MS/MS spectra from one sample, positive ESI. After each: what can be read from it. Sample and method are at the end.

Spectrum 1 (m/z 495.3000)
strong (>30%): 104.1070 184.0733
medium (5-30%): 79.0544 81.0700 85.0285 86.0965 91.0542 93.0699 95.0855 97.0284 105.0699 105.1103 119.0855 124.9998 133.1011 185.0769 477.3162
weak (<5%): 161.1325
By mass alone: 104.1070 C5H14NO+, 97.0284 C5H5O2+, 95.0855 C7H11+, 86.0965 C5H12N+, 85.0285 C4H5O2+. Often a marker: 104.1070 (choline); isomers are possible. RT = 591 s

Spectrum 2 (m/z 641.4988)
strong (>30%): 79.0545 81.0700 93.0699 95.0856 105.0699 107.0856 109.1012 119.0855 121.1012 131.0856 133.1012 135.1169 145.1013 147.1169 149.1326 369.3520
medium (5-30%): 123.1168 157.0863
Likely formula C37H68O8 ([M+H]+, ion C37H69O8+). Estimated probability 0.89. RT = 598 s

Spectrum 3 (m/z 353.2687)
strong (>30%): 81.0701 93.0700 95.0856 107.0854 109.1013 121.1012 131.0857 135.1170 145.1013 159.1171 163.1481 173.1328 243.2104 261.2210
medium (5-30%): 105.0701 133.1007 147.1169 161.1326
A weak lead: MG 18:3, C21H36O4, [M+H]+. Estimated probability 0.56. RT = 604 s

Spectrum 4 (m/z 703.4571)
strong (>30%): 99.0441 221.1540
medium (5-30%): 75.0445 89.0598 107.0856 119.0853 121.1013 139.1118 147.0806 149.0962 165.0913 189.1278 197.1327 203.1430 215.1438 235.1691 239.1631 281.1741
Tentative formulas, best first: C44H63O7+ (score 0.73, explains 96%). If right, neutral C44H62O7, [M+H]+. By mass alone: 165.0913 C10H13O2+, 119.0853 C9H11+, 107.0856 C8H11+, 99.0441 C5H7O2+, 89.0598 C4H9O2+. RT = 610 s

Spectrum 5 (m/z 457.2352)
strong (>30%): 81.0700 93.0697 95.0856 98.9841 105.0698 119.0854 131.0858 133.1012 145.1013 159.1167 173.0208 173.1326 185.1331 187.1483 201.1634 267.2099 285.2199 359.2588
A weak lead: LPA 20:5, C23H37O7P, [M+H]+. Estimated probability 0.51. RT = 613 s

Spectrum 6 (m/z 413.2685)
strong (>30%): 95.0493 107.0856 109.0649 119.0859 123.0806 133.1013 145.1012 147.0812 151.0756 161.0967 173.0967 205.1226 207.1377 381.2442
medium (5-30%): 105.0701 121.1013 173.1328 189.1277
Peaks explained: 207.1377 C13H19O2+, 205.1226 C13H17O2+, 151.0756 C9H11O2+, 123.0806 C8H11O+. The ion is C26H37O4+. Estimated probability 0.98. RT = 618 s

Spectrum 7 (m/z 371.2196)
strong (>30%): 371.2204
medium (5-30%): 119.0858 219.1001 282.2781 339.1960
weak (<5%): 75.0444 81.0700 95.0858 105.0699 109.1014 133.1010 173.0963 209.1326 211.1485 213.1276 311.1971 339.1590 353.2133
Fragment formulas: 219.1001 C11H16NaO3+, 119.0858 C9H11+, 95.0858 C7H11+. Tentative composition C21H32NaO4+. Estimated probability 0.66. RT = 618 s

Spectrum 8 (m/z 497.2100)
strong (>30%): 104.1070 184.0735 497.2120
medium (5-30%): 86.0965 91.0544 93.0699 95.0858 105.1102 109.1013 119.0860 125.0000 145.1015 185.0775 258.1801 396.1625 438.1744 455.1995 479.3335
By mass alone: 119.0860 C9H11+, 109.1013 C8H13+, 104.1070 C5H14NO+, 95.0858 C7H11+, 86.0965 C5H12N+. Often a marker: 104.1070 (choline); isomers are possible. RT = 620 s

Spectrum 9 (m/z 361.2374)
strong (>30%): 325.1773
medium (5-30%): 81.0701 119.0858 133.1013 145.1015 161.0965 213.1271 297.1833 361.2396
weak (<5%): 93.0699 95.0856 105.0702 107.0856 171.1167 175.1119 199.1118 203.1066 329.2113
Tentative composition C22H33O4+. Some main peaks are unassigned, so the spectrum may be mixed. RT = 623 s

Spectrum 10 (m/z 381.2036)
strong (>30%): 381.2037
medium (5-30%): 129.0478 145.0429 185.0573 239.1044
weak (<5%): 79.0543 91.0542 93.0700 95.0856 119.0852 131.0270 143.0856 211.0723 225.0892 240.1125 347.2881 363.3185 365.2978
Tentative composition C22H30NaO4+. A better scan would help confirm this. RT = 638 s

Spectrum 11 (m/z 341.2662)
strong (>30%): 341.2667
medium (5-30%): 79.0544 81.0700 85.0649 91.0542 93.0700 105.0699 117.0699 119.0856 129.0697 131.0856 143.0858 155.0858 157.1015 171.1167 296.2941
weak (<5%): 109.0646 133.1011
Tentative composition C18H38NaO4+. This ion alone may not settle the call. RT = 646 s

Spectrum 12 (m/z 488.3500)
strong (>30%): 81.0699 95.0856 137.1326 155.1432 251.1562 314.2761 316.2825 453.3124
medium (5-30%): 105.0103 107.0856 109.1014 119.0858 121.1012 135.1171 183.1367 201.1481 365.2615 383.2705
Tentative formulas, best first: C26H51NO5P+ (score 0.55, explains 82%). If right, neutral C26H50NO5P, [M+H]+. Losses from the precursor: H2O + NH3 to 453.3124. By mass alone: 155.1432 C10H19O+, 137.1326 C10H17+, 109.1014 C8H13+, 95.0856 C7H11+, 81.0699 C6H9+. RT = 647 s

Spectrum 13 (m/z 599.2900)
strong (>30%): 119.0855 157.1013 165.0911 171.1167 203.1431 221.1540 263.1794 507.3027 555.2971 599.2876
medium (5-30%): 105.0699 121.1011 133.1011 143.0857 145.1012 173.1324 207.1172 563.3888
By mass alone: 173.1324 C13H17+, 171.1167 C13H15+, 165.0911 C10H13O2+, 143.0857 C11H11+, 119.0855 C9H11+. RT = 652 s

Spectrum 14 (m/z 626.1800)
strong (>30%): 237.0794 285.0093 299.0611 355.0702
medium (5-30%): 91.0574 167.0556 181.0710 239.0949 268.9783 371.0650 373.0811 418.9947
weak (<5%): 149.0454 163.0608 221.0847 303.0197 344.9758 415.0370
Reads as siloxane background ion. Estimated probability 0.95. RT = 748 s

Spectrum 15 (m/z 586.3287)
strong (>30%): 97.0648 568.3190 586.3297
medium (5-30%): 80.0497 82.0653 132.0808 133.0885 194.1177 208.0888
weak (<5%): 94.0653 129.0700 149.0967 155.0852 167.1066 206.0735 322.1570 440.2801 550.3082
Tentative formulas, best first: C33H49NO6P+ (score 0.79, explains 100%); C35H44N3O5+ (score 0.18, explains 97%). If C33H49NO6P+: main product ions: 568.3190 C33H47NO5P+, 97.0648 C6H9O+, 82.0653 C5H8N+, 80.0497 C5H6N+. Losses from the precursor: H2O to 568.3190. RT = 784 s

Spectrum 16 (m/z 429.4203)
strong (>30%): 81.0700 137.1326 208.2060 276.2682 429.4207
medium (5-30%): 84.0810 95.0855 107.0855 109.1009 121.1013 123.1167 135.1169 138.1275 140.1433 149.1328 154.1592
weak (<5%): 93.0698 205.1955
[M+H]+ of C29H52N2; a weak lead is CC(C)=CCNCCCCN(CC=C(C)C)CC1C(C)=CCC2C(C)(C)CCCC12C or something close to it. Estimated probability 0.51. RT = 787 s.
Structure candidates for C29H52N2 [M+H]+, most likely first: CC(C)=CCNCCCCN(CC=C(C)C)CC1C(C)=CCC2C(C)(C)CCCC12C (0.19); CC(C)=CCCC(C)=CCCC(C)=CCNCCCCNCC=C(C)CCC=C(C)C (in silico) (0.10); something else (0.71)

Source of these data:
Source given for the study: environmental samples
MS platform: Q Exactive
Method: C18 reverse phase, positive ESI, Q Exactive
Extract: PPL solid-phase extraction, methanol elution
Latitude and longitude as deposited: 34.85 N, 121.55 W
Material: seawater dissolved organic matter
Project: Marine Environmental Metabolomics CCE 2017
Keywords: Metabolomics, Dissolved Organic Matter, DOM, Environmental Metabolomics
